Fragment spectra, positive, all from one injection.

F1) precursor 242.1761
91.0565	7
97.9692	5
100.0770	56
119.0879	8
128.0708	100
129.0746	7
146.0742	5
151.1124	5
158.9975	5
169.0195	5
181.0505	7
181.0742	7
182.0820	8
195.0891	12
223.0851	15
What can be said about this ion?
Formula candidates: C13H24NO3+ (score 0.57, explains 42%). The first would be C13H23NO3 as [M+H]+. Under C13H24NO3+: assigned ions: 151.1124 C10H15O+, 128.0708 C6H10NO2+, 100.0770 C5H10NO+. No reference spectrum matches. RT 184 s.

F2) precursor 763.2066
85.0309	5
169.0483	4	C6H10NaO4+
177.0544	5
185.0422	5	C6H10NaO5+
287.0564	15	C15H11O6+
304.0573	4
309.0402	7
331.0999	82
332.1058	20
341.1005	5	C17H18NaO6+
383.1179	9	C12H24NaO12+
455.0949	7	C21H20NaO10+
461.1490	5
471.0988	5
617.1504	79	C27H30NaO15+
618.1541	22
619.1523	6
763.2057	100	C33H40NaO19+ (precursor)
What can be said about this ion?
Likely Kaempferol-3-Glucoside-2''-Rhamnoside-7-Rhamnoside, CC1OC(Oc2cc(O)c3c(=O)c(OC4OC(CO)C(O)C(O)C4OC4OC(C)C(O)C(O)C4O)c(-c4ccc(O)cc4)oc3c2)C(O)C(O)C1O or a close isomer (C33H40O19, [M+Na]+). Likely class: Flavonoids. Confidence 0.84. RT 185 s.
Possible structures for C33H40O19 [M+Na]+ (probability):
  CC1OC(Oc2c(-c3ccc(O)cc3)oc3cc(OC4OC(CO)C(O)C(O)C4OC4OC(C)C(O)C(O)C4O)cc(O)c3c2=O)C(O)C(O)C1O, p=0.30
  Kaempferol-3-Glucoside-2''-Rhamnoside-7-Rhamnoside, CC1OC(Oc2cc(O)c3c(=O)c(OC4OC(CO)C(O)C(O)C4OC4OC(C)C(O)C(O)C4O)c(-c4ccc(O)cc4)oc3c2)C(O)C(O)C1O, p=0.25
  Grosvenorine, CC1OC(Oc2c(-c3ccc(O)cc3)oc3cc(OC4OC(C)C(O)C(O)C4OC4OC(CO)C(O)C(O)C4O)cc(O)c3c2=O)C(O)C(O)C1O, p=0.04
  Kaempferol-3-O-robinoside-7-O-rhamnoside, CC1OC(OCC2OC(Oc3c(-c4ccc(O)cc4)oc4cc(OC5OC(C)C(O)C(O)C5O)cc(O)c4c3=O)C(O)C(O)C2O)C(O)C(O)C1O, p=0.04
  other, p=0.37

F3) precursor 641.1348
287.0554	3
303.0510	100	C15H11O7+
304.0542	16
305.0561	2
479.0826	42	C21H19O13+
480.0859	10
481.0878	2
Annotation?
Tentatively Quercetin 3-glucuronide-7-glucoside, O=C(O)C1OC(Oc2c(-c3ccc(O)c(O)c3)oc3cc(OC4OC(CO)C(O)C(O)C4O)cc(O)c3c2=O)C(O)C(O)C1O or a related isomer (C27H28O18, [M+H]+). Likely class: Flavonoids. Confidence 0.53. RT 186 s.

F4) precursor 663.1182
163.0395	8	C9H7O3+
177.0562	18	C10H9O3+
283.0624	10	C16H11O5+
287.0540	10	C13H12NaO6+
303.0516	19	C15H11O7+
304.0601	7
324.0275	8
325.0330	100	C15H10NaO7+
325.0736	14	C18H13O6+
326.0324	10
329.0630	9
343.0743	7
371.1252	7	C22H20NaO4+
479.0738	11
487.0854	90	C21H20NaO12+
488.0907	17
501.0649	35	C21H18NaO13+
663.1134	37	C27H28NaO18+ (precursor)
Identity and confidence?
Tentatively O=C(O)C1OC(Oc2cc(O)c3c(=O)c(OC4OC(CO)C(O)C(O)C4O)c(-c4ccc(O)c(O)c4)oc3c2)C(O)C(O)C1O or a related isomer (C27H28O18, [M+Na]+). Likely class: Flavonoids. Confidence 0.51. RT 188 s.

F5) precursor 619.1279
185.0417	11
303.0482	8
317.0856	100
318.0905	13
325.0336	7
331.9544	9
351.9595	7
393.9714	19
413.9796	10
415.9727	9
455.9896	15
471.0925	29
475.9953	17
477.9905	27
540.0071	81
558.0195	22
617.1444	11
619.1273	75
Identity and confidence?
Ion formula C26H28NaO16+; adduct and structure open. Another ion of the same compound would help confirm this. RT 194 s.

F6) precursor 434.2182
119.0514	4
124.1138	10
142.1233	69	C8H16NO+
143.1261	6
147.0448	100	C9H7O2+
148.0480	14
177.0553	4	C10H9O3+
271.0623	16
273.0739	5
283.0618	2
287.0559	27
288.0602	5
288.1601	70	C17H22NO3+
289.1645	16
290.1689	3
313.0717	2
379.0370	3
434.2180	44	C23H32NO7+ (precursor)
Annotation?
Tentatively CC1OC(Oc2ccc(C=CC(=O)OCC3CCN4CCCC34)cc2)C(O)C(O)C1O or a related isomer (C23H31NO7, [M+H]+). Likely class: Organooxygen compounds. Confidence 0.52. RT 197 s.
Possible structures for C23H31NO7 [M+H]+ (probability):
  CC1OC(Oc2ccc(C=CC(=O)OCC3CCN4CCCC34)cc2)C(O)C(O)C1O, p=0.52
  other, p=0.48

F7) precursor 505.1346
283.0611	100	C16H11O5+
284.0650	19
285.0659	3
297.0780	3
307.1514	3
325.0727	24	C18H13O6+
326.0728	4
Annotation?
Ion C24H25O12+, likely [M+H]+ of C24H24O12; structure open. Confidence 0.86. RT 198 s.
Possible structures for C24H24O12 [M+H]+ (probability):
  O=C(O)CCc1cc(Oc2ccc3ccc(=O)oc3c2)c(OC2OC(CO)C(O)C(O)C2O)cc1O, p=0.13
  other, p=0.87

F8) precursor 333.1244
136.0599	3
137.0610	12	C8H9O2+
151.0746	3
161.0616	4	C10H9O2+
195.0808	4	C14H11O+
197.0707	8
221.0957	3
225.0938	3
227.1053	4
253.0854	3
269.0809	3
288.0888	3
289.1000	11	C18H13N2O2+ (C2H4O lost)
303.0770	11	C18H11N2O3+ (C2H6 lost)
317.0929	84	C19H13N2O3+ (CH4 lost)
318.0979	22
319.1001	5
333.1231	100	C20H17N2O3+ (precursor)
What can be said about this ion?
Ion C20H17N2O3+, likely [M+H]+ of C20H16N2O3; structure open. Confidence 0.84. RT 201 s.

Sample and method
Source: Ceratotherium simum simum
MS platform: maXis
Study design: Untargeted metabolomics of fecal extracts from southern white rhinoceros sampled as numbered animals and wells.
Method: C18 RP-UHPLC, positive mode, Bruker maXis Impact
Material: feces
Extract: methanol
Study: SD Zoo - TheWilds - Maxis
MassIVE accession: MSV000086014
